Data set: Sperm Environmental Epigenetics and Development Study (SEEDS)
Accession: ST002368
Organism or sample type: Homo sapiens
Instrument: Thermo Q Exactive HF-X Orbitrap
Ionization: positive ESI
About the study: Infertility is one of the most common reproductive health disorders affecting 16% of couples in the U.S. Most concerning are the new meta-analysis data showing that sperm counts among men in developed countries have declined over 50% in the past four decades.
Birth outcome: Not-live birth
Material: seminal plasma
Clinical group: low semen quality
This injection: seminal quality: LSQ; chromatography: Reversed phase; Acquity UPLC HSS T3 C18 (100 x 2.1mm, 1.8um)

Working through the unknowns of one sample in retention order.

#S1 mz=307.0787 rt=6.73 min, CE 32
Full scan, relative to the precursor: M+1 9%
[199.0216,100] C6H8NaO6+
[181.0107,23] C6H6NaO5+
[259.0482,15]
[84.0810,9]
[292.0263,9]
[302.8085,8]
[70.0652,7]
[110.0717,7]
[86.0968,6]
[298.1920,6]
[117.8973,5]
Result: [M+Na]+ of C13H16O7; a weak lead is P-cresol glucuronide, Cc1ccc(OC2OC(C(=O)O)C(O)C(O)C2O)cc1 or something close to it. This scan alone may not settle the call.
Structure candidates for C13H16O7 [M+Na]+, most likely first: 0.63 P-cresol glucuronide, Cc1ccc(OC2OC(C(=O)O)C(O)C(O)C2O)cc1; 0.37 not listed

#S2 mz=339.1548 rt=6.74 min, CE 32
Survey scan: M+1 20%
[146.0818,100] C6H12NO3+
[102.0553,43] C4H8NO2+
[339.1557,42] C16H23N2O6+ (precursor)
[100.0765,42] C5H10NO+
[110.0717,27]
[84.0809,25] C5H10N+
[310.9386,18]
[156.0782,17]
[302.7885,16]
[293.1485,15]
[216.0564,15]
[117.1053,13]
[184.0074,13]
[220.8798,12]
[76.9591,12]
[66.9784,11]
[66.9068,11]
[184.0509,11]
Result: Tentative composition C16H23N2O6+.
Structure candidates for C16H22N2O6 [M+H]+, most likely first: 0.13 CC(=O)Nc1ccc(OCC(O)CNC(C)C(=O)O)c(C(C)=O)c1 (in silico); 0.87 not listed

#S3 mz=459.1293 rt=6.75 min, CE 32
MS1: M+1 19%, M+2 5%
[208.0289,100] C7H6N5OS+
[182.0497,71] C6H8N5S+
[327.0871,69] C11H15N6O4S+ (*n1cnc2c(NC(=O)NC(C(=O)O)C(C)O)nc(SC)nc21)
[110.0715,6] C5H8N3+
[84.0807,4]
Result: [M+H]+ of C16H22N6O8S, probably CSc1nc(NC(=O)NC(C(=O)O)C(C)O)c2ncn(C3OC(CO)C(O)C3O)c2n1. Class: Purine nucleosides.
Structure candidates for C16H22N6O8S [M+H]+, most likely first: 0.74 CSc1nc(NC(=O)NC(C(=O)O)C(C)O)c2ncn(C3OC(CO)C(O)C3O)c2n1; 0.26 not listed
